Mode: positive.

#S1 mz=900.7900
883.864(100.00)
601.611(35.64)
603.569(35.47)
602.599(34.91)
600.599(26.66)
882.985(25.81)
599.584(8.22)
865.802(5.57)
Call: Tentative composition C57H104NO6+. The selected precursor is its M+2 isotope peak. Eluted at 27.3 min.

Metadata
Sample origin: Homo sapiens
Instrument: LTQ Velos ETD
Material: blood plasma
Method: LC-MS/MS lipidomics, positive mode
Clinical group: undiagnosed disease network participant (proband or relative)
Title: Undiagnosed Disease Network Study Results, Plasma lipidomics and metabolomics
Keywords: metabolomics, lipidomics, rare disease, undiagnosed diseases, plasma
